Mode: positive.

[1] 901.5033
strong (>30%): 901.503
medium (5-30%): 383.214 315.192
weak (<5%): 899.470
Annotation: C47H70N6NaO10+; most likely C47H70N6O10 as [M+Na]+. No structure assigned. Another ion of the same compound would help confirm this. Elutes at 5.3 min.

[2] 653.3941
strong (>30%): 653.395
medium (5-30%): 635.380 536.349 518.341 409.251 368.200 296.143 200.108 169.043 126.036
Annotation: Precursor loses H2O to 635.380. Elutes at 5.4 min.

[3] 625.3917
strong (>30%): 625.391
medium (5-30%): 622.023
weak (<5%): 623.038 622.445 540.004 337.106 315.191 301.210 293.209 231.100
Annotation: Tentative composition C34H57O10+. The call may need more than this one scan. Elutes at 5.4 min.

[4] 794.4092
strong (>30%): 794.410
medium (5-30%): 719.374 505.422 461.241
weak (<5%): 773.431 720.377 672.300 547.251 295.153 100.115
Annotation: C43H57N5NaO8+; most likely C43H57N5O8 as [M+Na]+. No structure assigned. Another ion of the same compound would help confirm this. Elutes at 5.5 min.
Assigned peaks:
  719.374: C41H52N4NaO6+ (C2H5NO2 lost)
  794.410: C43H57N5NaO8+ (precursor)

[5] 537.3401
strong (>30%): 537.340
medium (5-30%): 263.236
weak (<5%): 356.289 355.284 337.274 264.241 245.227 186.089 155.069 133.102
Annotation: [M+Na]+ of C28H50O8; best candidate, uncertain: CC(C)(C)CC(C)(C)c1ccc(OCCOCCOCCOCCOCCOCCOCCO)cc1. This scan alone may not settle the call. Elutes at 5.5 min.
Assigned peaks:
  133.102: C10H13+
  155.069: C6H12NaO3+
  245.227: C18H29+
  337.274: C21H37O3+
  355.284: C21H39O4+
  537.340: C28H50NaO8+ (precursor)
Ranked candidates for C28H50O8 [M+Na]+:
  CC(C)(C)CC(C)(C)c1ccc(OCCOCCOCCOCCOCCOCCOCCO)cc1, p=0.59
  something else, p=0.41

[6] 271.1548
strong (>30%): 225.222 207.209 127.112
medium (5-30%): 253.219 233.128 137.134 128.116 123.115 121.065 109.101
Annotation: Precursor loses C6H10O5 to 109.101. Fragments with one fitting formula: 127.112 C8H15O+, 109.101 C8H13+. Elutes at 5.6 min.

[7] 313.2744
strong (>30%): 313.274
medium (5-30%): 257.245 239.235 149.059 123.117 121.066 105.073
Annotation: Composition C19H37O3+; not identified further. This scan alone may not settle the call. Elutes at 5.8 min.

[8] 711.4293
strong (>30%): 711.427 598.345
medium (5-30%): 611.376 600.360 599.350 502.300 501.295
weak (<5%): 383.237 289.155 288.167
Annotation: C37H60N4NaO8+; most likely C37H60N4O8 as [M+Na]+. No structure assigned. This scan alone may not settle the call. Elutes at 5.9 min.
Assigned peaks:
  288.167: C14H23N3NaO2+
  711.427: C37H60N4NaO8+ (precursor)
Ranked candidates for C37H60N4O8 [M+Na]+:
  Veraguamide C, C#CCCCC1OC(=O)C(C(C)C)N(C)C(=O)C2CCCN2C(=O)C(C(C)CC)OC(=O)C(C(C)C)N(C)C(=O)C(C(C)C)NC(=O)C1C, p=0.31
  something else, p=0.69

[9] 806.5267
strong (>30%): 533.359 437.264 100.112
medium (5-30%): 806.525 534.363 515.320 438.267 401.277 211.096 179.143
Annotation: Fragments with one fitting formula: 100.112 C6H14N+. Elutes at 5.9 min.

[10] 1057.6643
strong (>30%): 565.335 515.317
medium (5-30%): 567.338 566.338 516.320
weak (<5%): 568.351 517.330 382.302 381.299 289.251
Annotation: Tentative composition C53H89N10O12+. Another ion of the same compound would help confirm this. Much of the strong signal is not assigned to this ion. Elutes at 6.0 min.

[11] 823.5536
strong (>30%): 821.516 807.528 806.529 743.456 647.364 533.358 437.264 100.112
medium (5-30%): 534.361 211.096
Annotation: Precursor loses NH3 to 806.529. Fragments with one fitting formula: 100.112 C6H14N+. Elutes at 6.1 min.

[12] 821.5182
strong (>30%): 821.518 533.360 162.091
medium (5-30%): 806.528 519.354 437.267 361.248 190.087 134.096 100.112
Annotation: Fragments with one fitting formula: 134.096 C9H12N+, 100.112 C6H14N+. Elutes at 6.1 min.

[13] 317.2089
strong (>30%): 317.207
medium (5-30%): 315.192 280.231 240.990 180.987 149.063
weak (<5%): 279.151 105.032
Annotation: Tentative composition C18H30NaO3+. This scan alone may not settle the call. Elutes at 6.3 min.

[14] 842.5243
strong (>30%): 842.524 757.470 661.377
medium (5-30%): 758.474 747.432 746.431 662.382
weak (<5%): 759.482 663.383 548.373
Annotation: C43H73N5NaO10+; most likely C43H73N5O10 as [M+Na]+. No structure assigned. Likely class: Peptidomimetics. Elutes at 6.4 min.
Assigned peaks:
  759.482: C42H67N2O10+ (CH6N3Na lost)
  842.524: C43H73N5NaO10+ (precursor)
Ranked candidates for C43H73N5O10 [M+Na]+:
  CCC=C(C)C1OC(=O)C(C)N(C)C(=O)C(C(C)C)NC(=O)CN(C)C(=O)C(CC(C)C)N(C)C(=O)C(C(C)C)NC(=O)C(C(C)C)OC(=O)C(C)=CCC(O)C1C, p=0.43
  Aurilide C, CCC=C(C)C1OC(=O)C(C)N(C)C(=O)C(C(C)C)N=C(O)CN(C)C(=O)C(C(C)CC)N(C)C(=O)C(C(C)C)N=C(O)C(C(C)C)OC(=O)C(C)=CCC(O)C1C, p=0.24
  something else, p=0.33

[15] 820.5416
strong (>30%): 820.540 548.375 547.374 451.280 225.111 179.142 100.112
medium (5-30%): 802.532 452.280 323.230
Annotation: C43H74N5O10+; most likely C43H73N5O10 as [M+H]+. No structure assigned. This scan alone may not settle the call. Elutes at 6.4 min.
Assigned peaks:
  100.112: C6H14N+
  179.142: C12H19O+
  225.111: C12H17O4+
  323.230: C13H31N4O5+
  451.280: C24H39N2O6+
  547.374: C31H51N2O6+
  802.532: C43H72N5O9+ (H2O lost)
  820.540: C43H74N5O10+ (precursor)

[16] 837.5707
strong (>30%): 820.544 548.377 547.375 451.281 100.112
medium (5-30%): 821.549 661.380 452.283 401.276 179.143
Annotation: Precursor loses NH3 to 820.544. Fragments with one fitting formula: 100.112 C6H14N+. Elutes at 6.4 min.

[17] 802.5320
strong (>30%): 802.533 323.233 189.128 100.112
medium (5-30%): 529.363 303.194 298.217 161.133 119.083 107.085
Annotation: Tentative composition C43H72N5O9+. Another ion of the same compound would help confirm this. Elutes at 6.5 min.
Assigned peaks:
  100.112: C6H14N+
  107.085: C8H11+
  161.133: C12H17+
  189.128: C13H17O+
  298.217: C20H28NO+
  323.233: C18H31N2O3+
  802.533: C43H72N5O9+ (precursor)

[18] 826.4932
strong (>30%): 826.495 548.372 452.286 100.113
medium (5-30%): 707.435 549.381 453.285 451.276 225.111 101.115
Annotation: C42H69N5NaO10+; most likely C42H69N5O10 as [M+Na]+. No structure assigned. Another ion of the same compound would help confirm this. Elutes at 6.5 min.
Assigned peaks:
  100.113: C6H14N+
  826.495: C42H69N5NaO10+ (precursor)

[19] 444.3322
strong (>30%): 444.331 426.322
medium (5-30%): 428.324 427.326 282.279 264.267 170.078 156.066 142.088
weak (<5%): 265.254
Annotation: Tentative composition C24H46NO6+. Elutes at 6.7 min.
Assigned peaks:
  156.066: C7H10NO3+
  264.267: C18H34N+
  265.254: C18H33O+
  282.279: C18H36NO+
  426.322: C24H44NO5+ (H2O lost)
  444.331: C24H46NO6+ (precursor)

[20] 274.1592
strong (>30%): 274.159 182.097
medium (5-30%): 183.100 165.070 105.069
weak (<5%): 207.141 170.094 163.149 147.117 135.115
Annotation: C20H20N+; most likely C20H19N as [M+H]+. No structure assigned. This scan alone may not settle the call. Elutes at 6.9 min.
Assigned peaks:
  105.069: C8H9+
  147.117: C11H15+
  165.070: C13H9+
  182.097: C13H12N+ (C7H8 lost)
  274.159: C20H20N+ (precursor)

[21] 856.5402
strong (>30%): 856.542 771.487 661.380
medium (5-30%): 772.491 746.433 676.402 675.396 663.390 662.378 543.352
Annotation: C44H75N5NaO10+; most likely C44H75N5O10 as [M+Na]+. No structure assigned. Elutes at 7.0 min.
Assigned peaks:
  662.378: C33H52N5O9+
  856.542: C44H75N5NaO10+ (precursor)
Ranked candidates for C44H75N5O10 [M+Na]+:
  Aurilide B, CCC=C(C)C1OC(=O)C(C)N(C)C(=O)C(C(C)C)NC(=O)CN(C)C(=O)C(C(C)CC)N(C)C(=O)C(C(C)C)NC(=O)C(C(C)CC)OC(=O)C(C)=CCC(O)C1C, p=0.10
  Aurilide A, CCC=C(C)C1OC(=O)C(C)N(C)C(=O)C(C(C)C)NC(=O)CN(C)C(=O)C(CC(C)C)N(C)C(=O)C(C(C)C)NC(=O)C(C(C)CC)OC(=O)C(C)=CCC(O)C1C, p=0.04
  something else, p=0.86

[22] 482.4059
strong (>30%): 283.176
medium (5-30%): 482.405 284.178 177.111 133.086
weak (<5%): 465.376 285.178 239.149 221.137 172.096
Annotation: C25H56NO7+; most likely C25H52O7 as [M+NH4]+. No structure assigned. Elutes at 7.1 min.
Assigned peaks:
  283.176: C12H27O7+
  482.405: C25H56NO7+ (precursor)
Ranked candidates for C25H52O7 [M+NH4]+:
  CCCCCCCCCCCCCOCCOCCOCCOCCOCCOCCO, p=0.24
  CCCCCCCCCCCC(C)OCCOCCOCCOCCOCCOCCO (in silico), p=0.08
  something else, p=0.68

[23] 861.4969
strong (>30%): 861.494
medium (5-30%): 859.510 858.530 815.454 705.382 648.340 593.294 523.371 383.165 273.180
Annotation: Precursor loses C2H6O to 815.454. Elutes at 7.3 min.

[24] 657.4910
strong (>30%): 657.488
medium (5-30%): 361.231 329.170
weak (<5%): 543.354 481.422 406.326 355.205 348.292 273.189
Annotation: C35H70NaO9+; most likely C35H70O9 as [M+Na]+. No structure assigned. Another ion of the same compound would help confirm this. Elutes at 7.3 min.

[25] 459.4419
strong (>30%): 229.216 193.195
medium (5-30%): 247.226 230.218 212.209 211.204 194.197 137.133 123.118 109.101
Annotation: Ranked ion formulas (unconfirmed): C28H59O4+ (55% of fragment height). If right, neutral C28H58O4, [M+H]+. Under C28H59O4+: fragment formulas: 247.226 C14H31O3+, 229.216 C14H29O2+, 193.195 C14H25+, 137.133 C10H17+, 123.118 C9H15+, 109.101 C8H13+. Elutes at 7.4 min.

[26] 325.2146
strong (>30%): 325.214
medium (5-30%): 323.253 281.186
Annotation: Composition C20H30NaO2+; not identified further. This scan alone may not settle the call. Elutes at 7.4 min.

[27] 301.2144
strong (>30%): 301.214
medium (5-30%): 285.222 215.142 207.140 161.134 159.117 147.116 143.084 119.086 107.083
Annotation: Tentative composition C18H30NaO2+. This scan alone may not settle the call. Elutes at 7.4 min.
Assigned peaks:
  119.086: C9H11+
  147.116: C11H15+
  159.117: C12H15+
  301.214: C18H30NaO2+ (precursor)

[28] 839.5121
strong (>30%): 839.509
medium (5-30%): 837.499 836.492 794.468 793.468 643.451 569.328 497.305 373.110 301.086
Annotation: Tentative composition C45H75O14+. This scan alone may not settle the call. Elutes at 7.5 min.

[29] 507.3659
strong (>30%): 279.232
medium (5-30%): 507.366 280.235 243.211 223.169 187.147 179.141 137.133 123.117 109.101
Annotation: Fragments with one fitting formula: 137.133 C10H17+, 123.117 C9H15+, 109.101 C8H13+. Elutes at 7.5 min.

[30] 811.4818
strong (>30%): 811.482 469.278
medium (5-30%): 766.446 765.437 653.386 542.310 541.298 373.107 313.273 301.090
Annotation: Precursor loses C2H6O to 765.437. Elutes at 7.5 min.

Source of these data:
Species: Cyanobacteria
Acquired on: maXis
Dataset: Cyanobacteria Plate 32 33 34
Accession: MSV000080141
